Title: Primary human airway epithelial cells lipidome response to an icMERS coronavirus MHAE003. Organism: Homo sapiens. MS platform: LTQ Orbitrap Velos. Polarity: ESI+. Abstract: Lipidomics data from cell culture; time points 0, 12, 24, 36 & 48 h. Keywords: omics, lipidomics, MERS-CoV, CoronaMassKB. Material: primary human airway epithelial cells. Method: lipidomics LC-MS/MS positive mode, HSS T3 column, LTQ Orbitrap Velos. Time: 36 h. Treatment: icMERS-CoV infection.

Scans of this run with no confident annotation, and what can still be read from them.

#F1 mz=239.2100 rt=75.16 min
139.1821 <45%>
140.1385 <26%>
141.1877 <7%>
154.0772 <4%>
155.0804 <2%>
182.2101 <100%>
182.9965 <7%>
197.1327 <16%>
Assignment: Ion formula C14H27N2O+; adduct and structure open. This scan alone may not settle the call. Much of the strong signal is not assigned to this ion.

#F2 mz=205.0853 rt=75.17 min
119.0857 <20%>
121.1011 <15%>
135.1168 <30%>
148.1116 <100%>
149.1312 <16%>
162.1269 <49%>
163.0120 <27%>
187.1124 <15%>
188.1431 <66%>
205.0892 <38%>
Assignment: Ion formula probably C12H13O3+. This scan alone may not settle the call.

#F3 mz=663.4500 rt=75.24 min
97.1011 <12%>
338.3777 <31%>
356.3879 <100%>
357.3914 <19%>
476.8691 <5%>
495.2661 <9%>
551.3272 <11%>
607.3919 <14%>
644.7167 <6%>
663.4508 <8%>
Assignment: Ion formula probably C42H64O4P+. The call may need more than this one scan.

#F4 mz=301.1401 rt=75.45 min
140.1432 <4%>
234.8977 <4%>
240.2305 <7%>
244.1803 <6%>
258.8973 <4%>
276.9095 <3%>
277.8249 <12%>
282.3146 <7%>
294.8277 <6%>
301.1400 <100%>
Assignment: Small ions: 140.1432 C9H18N+.

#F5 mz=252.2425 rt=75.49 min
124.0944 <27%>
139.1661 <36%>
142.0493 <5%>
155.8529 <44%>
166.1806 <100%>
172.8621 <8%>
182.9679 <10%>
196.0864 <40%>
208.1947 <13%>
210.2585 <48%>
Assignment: Ion formula C15H30N3+; adduct and structure open. This scan alone may not settle the call. Much of the strong signal is not assigned to this ion.

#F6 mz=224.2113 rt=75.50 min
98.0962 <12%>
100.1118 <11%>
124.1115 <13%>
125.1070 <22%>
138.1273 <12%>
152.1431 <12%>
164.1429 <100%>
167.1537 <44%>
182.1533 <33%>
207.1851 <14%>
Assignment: Likely formula C13H25N3 ([M+H]+, ion C13H26N3+). Confidence 0.87.
Ranked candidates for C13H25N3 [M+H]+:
  11% CC(C)C1N2CC3(C)CN1CC(C)(C2)C3N
  89% something else
Peaks:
  207.1851: C13H23N2+
  167.1537: C10H19N2+
  164.1429: C11H18N+
  152.1431: C10H18N+
  138.1273: C9H16N+
  125.1070: C7H13N2+
  124.1115: C8H14N+
  100.1118: C6H14N+
  98.0962: C6H12N+

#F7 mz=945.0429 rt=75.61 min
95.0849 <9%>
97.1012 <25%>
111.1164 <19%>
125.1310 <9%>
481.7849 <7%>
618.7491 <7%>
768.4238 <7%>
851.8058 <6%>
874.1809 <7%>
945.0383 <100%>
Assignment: Small ions: 111.1164 C8H15+, 97.1012 C7H13+, 95.0849 C7H11+.

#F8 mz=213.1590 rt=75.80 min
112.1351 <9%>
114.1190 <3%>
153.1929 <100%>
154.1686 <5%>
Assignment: Likely formula C11H20N2O2 ([M+H]+, ion C11H21N2O2+). Much of the strong signal is not assigned to this ion.

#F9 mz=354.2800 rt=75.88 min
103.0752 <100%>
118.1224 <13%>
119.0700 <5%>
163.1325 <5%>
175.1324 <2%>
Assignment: Small ions: 163.1325 C8H19O3+, 118.1224 C6H16NO+, 103.0752 C5H11O2+.

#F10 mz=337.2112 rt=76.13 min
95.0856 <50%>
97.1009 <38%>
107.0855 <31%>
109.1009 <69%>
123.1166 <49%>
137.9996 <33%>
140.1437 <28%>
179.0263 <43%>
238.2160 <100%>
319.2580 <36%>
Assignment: Small ions: 140.1437 C9H18N+, 123.1166 C9H15+, 109.1009 C8H13+, 107.0855 C8H11+, 97.1009 C7H13+, 95.0856 C7H11+. Candidate ion formulas, none certain: C18H29N2O4+ (score 0.34, explains 62%).

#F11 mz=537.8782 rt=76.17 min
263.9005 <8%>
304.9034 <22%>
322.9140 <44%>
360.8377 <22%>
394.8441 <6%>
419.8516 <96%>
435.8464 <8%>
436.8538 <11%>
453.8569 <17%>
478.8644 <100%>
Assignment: Likely inorganic or metal-containing ion. Confidence 0.80.

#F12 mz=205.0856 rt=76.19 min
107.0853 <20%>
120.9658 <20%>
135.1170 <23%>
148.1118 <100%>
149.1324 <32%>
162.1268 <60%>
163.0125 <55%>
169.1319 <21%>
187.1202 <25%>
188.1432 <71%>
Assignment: Ion formula probably C12H13O3+. This scan alone may not settle the call.

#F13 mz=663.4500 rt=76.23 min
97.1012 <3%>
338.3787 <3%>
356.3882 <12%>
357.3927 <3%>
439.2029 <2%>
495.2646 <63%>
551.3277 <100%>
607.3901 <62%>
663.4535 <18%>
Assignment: Likely Tris(2,4-di-tert-butylphenyl)phosphate, CC(C)(C)c1ccc(OP(=O)(Oc2ccc(C(C)(C)C)cc2C(C)(C)C)Oc2ccc(C(C)(C)C)cc2C(C)(C)C)c(C(C)(C)C)c1 (C42H63O4P, [M+H]+). Confidence 0.78.
Ranked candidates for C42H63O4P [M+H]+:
  78% Tris(2,4-di-tert-butylphenyl)phosphate, CC(C)(C)c1ccc(OP(=O)(Oc2ccc(C(C)(C)C)cc2C(C)(C)C)Oc2ccc(C(C)(C)C)cc2C(C)(C)C)c(C(C)(C)C)c1
  4% tris(3,5-ditert-butylphenyl) phosphate, CC(C)(C)c1cc(OP(=O)(Oc2cc(C(C)(C)C)cc(C(C)(C)C)c2)Oc2cc(C(C)(C)C)cc(C(C)(C)C)c2)cc(C(C)(C)C)c1
  18% something else
Peaks:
  663.4535: C42H64O4P+ (precursor)
  607.3901: C38H56O4P+
  551.3277: C34H48O4P+
  495.2646: C30H40O4P+

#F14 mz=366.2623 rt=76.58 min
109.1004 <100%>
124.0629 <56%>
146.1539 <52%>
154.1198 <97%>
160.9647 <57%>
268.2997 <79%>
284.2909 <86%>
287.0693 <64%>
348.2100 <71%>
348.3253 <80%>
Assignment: Ion formula probably C21H36NO4+.

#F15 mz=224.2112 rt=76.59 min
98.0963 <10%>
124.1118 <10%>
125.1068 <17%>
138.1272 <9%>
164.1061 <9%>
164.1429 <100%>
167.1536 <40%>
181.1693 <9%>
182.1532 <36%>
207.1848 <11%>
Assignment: Likely formula C13H25N3 ([M+H]+, ion C13H26N3+). Confidence 0.87.
Ranked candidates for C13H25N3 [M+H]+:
  11% CC(C)C1N2CC3(C)CN1CC(C)(C2)C3N
  89% something else
Peaks:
  207.1848: C13H23N2+
  181.1693: C11H21N2+
  167.1536: C10H19N2+
  164.1429: C11H18N+
  138.1272: C9H16N+
  125.1068: C7H13N2+
  124.1118: C8H14N+
  98.0963: C6H12N+

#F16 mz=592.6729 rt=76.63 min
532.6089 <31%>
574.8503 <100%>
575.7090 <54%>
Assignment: Ion formula probably C41H86N+. This scan alone may not settle the call.

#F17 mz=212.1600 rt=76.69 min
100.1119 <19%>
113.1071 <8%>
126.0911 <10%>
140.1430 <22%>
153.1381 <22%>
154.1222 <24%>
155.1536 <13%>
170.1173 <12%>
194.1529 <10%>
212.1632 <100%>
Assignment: Small ions: 100.1119 C6H14N+.

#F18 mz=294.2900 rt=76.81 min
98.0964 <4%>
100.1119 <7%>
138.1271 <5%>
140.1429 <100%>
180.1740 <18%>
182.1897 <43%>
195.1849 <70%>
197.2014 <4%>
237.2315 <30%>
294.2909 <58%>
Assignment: Likely formula C18H35N3 ([M+H]+, ion C18H36N3+). Confidence 0.87.
Peaks:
  294.2909: C18H36N3+ (precursor)
  237.2315: C15H29N2+
  195.1849: C12H23N2+
  182.1897: C12H24N+
  180.1740: C12H22N+
  140.1429: C9H18N+
  138.1271: C9H16N+
  100.1119: C6H14N+
  98.0964: C6H12N+

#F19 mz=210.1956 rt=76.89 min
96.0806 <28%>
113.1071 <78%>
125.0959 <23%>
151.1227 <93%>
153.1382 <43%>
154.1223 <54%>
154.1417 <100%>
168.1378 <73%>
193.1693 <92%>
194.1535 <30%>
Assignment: Likely formula C12H23N3 ([M+H]+, ion C12H24N3+). This scan alone may not settle the call. Confidence 0.79.
Peaks:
  193.1693: C12H21N2+
  153.1382: C9H17N2+
  151.1227: C9H15N2+
  113.1071: C6H13N2+
  96.0806: C6H10N+

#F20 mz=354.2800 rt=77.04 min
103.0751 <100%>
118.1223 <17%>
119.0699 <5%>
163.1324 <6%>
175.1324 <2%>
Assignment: Small ions: 118.1223 C6H16NO+, 103.0751 C5H11O2+.

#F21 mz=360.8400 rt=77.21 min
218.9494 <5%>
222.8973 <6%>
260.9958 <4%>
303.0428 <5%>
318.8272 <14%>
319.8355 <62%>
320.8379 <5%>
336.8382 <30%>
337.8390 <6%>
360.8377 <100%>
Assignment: Likely inorganic or metal-containing ion. Confidence 0.80.

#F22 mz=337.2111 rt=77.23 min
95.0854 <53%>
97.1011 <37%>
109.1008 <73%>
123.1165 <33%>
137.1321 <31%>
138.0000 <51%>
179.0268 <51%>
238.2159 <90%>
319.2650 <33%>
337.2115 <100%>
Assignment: Ion formula probably C18H29N2O4+. Confidence 0.70.
Ranked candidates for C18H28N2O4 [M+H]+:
  11% CC1CCCCC2(CC1)CCN(C(=O)ON1C(=O)CCC1=O)CC2
  89% something else
Peaks:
  337.2115: C18H29N2O4+ (precursor)
  238.2159: C15H28NO+
  137.1321: C10H17+
  123.1165: C9H15+
  109.1008: C8H13+
  97.1011: C7H13+
  95.0854: C7H11+

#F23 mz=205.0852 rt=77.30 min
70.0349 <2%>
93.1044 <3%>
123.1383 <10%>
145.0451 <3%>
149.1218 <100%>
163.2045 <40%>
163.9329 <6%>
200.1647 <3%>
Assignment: Ion formula probably C12H13O3+. Much of the strong signal is not assigned to this ion.

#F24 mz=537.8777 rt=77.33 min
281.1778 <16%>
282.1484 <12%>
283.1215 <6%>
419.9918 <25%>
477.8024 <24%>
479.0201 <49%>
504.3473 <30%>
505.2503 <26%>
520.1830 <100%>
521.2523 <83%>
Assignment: Likely inorganic or metal-containing ion. This scan alone may not settle the call. Confidence 0.78.

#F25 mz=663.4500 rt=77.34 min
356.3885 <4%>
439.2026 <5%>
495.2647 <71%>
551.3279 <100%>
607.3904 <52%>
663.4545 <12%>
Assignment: Likely Tris(2,4-di-tert-butylphenyl)phosphate, CC(C)(C)c1ccc(OP(=O)(Oc2ccc(C(C)(C)C)cc2C(C)(C)C)Oc2ccc(C(C)(C)C)cc2C(C)(C)C)c(C(C)(C)C)c1 (C42H63O4P, [M+H]+). Confidence 0.80.
Ranked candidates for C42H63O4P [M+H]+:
  80% Tris(2,4-di-tert-butylphenyl)phosphate, CC(C)(C)c1ccc(OP(=O)(Oc2ccc(C(C)(C)C)cc2C(C)(C)C)Oc2ccc(C(C)(C)C)cc2C(C)(C)C)c(C(C)(C)C)c1
  4% tris(3,5-ditert-butylphenyl) phosphate, CC(C)(C)c1cc(OP(=O)(Oc2cc(C(C)(C)C)cc(C(C)(C)C)c2)Oc2cc(C(C)(C)C)cc(C(C)(C)C)c2)cc(C(C)(C)C)c1
  16% something else
Peaks:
  663.4545: C42H64O4P+ (precursor)
  607.3904: C38H56O4P+
  551.3279: C34H48O4P+
  495.2647: C30H40O4P+
  439.2026: C26H32O4P+

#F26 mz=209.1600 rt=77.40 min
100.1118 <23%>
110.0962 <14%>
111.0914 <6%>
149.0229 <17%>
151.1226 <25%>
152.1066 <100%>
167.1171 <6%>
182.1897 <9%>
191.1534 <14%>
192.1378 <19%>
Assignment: Not annotated.

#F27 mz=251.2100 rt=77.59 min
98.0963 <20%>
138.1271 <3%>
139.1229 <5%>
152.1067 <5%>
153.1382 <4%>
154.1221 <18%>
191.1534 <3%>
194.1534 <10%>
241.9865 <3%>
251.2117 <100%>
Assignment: Candidate ion formulas, none certain: C15H27N2O+ (score 0.88, explains 87%). If right, neutral C15H26N2O, [M+H]+. Assuming C15H27N2O+: peaks explained: 194.1534 C12H20NO+, 191.1534 C12H19N2+, 154.1221 C9H16NO+, 153.1382 C9H17N2+, 152.1067 C9H14NO+, 139.1229 C8H15N2+, 138.1271 C9H16N+, 98.0963 C6H12N+.

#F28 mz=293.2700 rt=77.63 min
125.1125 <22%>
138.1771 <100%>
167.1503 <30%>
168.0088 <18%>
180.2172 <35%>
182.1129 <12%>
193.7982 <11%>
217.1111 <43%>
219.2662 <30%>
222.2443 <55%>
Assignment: Ion formula C17H33N4+; adduct and structure open. This scan alone may not settle the call. Much of the strong signal is not assigned to this ion.

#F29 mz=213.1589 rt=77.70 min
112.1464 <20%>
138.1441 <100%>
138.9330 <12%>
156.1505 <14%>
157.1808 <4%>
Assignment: Likely formula C11H20N2O2 ([M+H]+, ion C11H21N2O2+). Much of the strong signal is not assigned to this ion.

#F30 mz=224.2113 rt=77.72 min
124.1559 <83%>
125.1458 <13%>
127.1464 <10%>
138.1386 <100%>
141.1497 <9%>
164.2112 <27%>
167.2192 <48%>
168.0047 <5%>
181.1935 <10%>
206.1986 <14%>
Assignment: Ion formula C13H26N3+; adduct and structure open. This scan alone may not settle the call. Much of the strong signal is not assigned to this ion.
